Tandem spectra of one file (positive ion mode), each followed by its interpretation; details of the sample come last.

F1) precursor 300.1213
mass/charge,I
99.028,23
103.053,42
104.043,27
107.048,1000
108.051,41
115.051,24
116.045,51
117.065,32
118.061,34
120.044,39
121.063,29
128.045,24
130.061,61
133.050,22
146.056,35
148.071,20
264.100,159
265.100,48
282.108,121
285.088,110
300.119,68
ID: Precursor loses H2O to 282.108, 2 H2O to 264.100. Ranked ion formulas (unconfirmed): C15H19NNaO4+, score 0.08. Elutes at 880 s.

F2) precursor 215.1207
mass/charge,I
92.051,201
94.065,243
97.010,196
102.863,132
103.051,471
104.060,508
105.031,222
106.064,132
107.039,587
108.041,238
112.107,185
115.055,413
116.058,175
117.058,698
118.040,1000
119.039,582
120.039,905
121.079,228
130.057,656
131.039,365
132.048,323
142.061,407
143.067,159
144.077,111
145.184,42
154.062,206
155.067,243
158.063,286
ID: Low-mass fragments fit 94.065 C6H8N+. Elutes at 880 s.

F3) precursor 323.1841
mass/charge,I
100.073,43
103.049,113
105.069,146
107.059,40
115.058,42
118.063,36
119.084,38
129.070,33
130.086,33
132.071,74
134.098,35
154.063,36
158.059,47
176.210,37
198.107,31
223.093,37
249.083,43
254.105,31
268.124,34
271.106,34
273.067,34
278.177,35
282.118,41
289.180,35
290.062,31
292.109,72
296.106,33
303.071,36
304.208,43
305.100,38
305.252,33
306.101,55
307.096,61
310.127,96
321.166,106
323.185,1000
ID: Low-mass fragments fit 130.086 C6H12NO2+, 129.070 C10H9+, 107.059 C6H7N2+, 105.069 C8H9+, 103.049 C3H7N2O2+. Elutes at 888 s.

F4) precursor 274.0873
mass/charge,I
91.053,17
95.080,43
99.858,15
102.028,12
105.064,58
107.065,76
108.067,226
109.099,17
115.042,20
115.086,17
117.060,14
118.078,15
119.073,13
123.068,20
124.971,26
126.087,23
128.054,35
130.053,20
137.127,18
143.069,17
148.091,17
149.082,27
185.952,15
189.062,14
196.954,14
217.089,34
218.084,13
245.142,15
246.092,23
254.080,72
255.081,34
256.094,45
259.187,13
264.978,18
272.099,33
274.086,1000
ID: Precursor loses HF to 254.080, CO to 246.092. Elutes at 889 s.

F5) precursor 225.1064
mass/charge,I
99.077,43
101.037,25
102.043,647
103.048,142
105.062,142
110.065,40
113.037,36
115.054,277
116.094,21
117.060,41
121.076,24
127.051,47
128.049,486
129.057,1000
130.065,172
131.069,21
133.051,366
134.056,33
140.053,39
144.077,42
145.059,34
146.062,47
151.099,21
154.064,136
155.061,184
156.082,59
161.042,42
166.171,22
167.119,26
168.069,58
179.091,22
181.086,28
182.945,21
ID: No annotation. Elutes at 893 s.

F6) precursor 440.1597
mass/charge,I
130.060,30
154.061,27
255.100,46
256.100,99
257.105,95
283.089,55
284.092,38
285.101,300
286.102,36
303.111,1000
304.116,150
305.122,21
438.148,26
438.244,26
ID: No annotation. Elutes at 894 s.

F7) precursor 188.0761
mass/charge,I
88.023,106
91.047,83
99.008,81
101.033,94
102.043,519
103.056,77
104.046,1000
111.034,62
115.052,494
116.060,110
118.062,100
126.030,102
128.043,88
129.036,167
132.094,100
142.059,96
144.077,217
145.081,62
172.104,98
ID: Low-mass fragments fit 101.033 C3H5N2O2+. Elutes at 898 s.

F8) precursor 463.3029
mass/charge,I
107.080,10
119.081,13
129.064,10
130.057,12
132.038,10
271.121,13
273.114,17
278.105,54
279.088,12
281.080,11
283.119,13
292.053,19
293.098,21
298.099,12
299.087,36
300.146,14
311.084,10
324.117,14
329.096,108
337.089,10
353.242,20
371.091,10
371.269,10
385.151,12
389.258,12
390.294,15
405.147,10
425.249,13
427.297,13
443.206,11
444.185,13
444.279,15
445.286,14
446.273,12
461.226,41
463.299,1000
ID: Precursor loses NH3 to 446.273. Low-mass fragments fit 119.081 C4H11N2O2+. Elutes at 906 s.

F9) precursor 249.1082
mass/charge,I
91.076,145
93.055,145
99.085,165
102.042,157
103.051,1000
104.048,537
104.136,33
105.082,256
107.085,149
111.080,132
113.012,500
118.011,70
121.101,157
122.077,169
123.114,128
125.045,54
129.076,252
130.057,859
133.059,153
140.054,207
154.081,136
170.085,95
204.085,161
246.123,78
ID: Precursor loses CH3NO to 204.085, C6H10O4 to 103.051. Low-mass fragments fit 121.101 C9H13+, 111.080 C7H11O+, 107.085 C8H11+. Elutes at 909 s.

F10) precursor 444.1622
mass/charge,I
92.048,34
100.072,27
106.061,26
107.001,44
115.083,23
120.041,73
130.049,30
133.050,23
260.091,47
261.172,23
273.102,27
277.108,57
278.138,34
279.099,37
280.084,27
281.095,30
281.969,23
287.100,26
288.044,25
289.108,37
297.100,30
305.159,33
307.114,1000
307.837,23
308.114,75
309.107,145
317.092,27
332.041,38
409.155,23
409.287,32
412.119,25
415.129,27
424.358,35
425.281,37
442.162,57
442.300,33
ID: Ranked ion formulas (unconfirmed): C19H30N3O5S2+, score 0.08. Elutes at 913 s.

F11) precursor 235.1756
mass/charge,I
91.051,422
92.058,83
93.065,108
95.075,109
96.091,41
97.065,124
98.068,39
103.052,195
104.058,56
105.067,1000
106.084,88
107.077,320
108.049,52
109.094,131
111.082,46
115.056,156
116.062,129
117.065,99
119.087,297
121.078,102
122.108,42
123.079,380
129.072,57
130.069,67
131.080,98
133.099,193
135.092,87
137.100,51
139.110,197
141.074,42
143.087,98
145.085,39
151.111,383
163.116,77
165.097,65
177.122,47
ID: Low-mass fragments fit 131.080 C5H11N2O2+. Elutes at 914 s.

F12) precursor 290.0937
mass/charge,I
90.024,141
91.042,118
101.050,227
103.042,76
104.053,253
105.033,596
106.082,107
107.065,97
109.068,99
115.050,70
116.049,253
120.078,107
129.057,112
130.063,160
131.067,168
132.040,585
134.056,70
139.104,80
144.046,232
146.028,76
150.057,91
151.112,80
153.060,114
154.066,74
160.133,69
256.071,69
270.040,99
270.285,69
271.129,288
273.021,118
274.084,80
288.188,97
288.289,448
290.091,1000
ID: Low-mass fragments fit 151.112 C10H15O+, 116.049 C8H6N+. Elutes at 915 s.

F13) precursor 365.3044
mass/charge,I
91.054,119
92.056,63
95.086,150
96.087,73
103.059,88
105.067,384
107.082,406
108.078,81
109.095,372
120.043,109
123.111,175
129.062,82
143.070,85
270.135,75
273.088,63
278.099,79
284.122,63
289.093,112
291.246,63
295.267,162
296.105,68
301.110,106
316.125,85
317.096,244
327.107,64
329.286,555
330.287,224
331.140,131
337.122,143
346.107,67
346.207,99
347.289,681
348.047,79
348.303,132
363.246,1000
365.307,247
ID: The ion is C23H41O3+. Much of the strong signal is not assigned to this ion. Elutes at 918 s.

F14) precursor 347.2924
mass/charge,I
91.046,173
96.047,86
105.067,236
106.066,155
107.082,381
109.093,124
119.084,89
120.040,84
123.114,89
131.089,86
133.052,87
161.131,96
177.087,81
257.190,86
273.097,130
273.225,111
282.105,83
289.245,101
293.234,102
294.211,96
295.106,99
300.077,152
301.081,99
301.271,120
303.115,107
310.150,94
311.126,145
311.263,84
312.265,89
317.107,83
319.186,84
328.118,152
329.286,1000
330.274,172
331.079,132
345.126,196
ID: Low-mass fragments fit 161.131 C12H17+, 119.084 C9H11+, 106.066 C7H8N+. Elutes at 918 s.

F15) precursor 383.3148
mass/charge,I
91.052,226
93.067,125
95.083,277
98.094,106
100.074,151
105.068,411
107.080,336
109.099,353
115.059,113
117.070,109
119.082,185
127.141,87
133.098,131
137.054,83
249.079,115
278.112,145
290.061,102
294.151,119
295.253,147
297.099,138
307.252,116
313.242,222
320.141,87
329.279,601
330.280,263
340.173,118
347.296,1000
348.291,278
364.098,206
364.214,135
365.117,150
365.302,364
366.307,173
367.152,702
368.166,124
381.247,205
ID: Precursor loses H2O to 365.302. Ion formula probably C23H43O4+. Much of the strong signal is not assigned to this ion. Elutes at 919 s.

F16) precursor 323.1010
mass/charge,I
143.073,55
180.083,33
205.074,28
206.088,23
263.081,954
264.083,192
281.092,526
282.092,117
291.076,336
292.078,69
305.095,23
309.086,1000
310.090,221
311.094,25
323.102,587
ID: [M+H]+ of C18H14N2O4; best candidate, uncertain: COC(=O)c1cc2c([nH]c3ccccc32)c(-c2ccc(CO)o2)n1. Estimated probability 0.60. Elutes at 921 s.
Ranked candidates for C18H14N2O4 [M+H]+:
- COC(=O)c1cc2c([nH]c3ccccc32)c(-c2ccc(CO)o2)n1 60%
- other 40%

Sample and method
Sample origin: Streptomyces
Mass spectrometer: micrOTOF-Q II
Material: bacterial culture extract
Insecticidal activity class: C
Method: C18 reverse phase, ESI positive, micrOTOF-Q II
Extract: ethyl acetate
Setting: deep sea
Medium: A1 liquid medium
Study: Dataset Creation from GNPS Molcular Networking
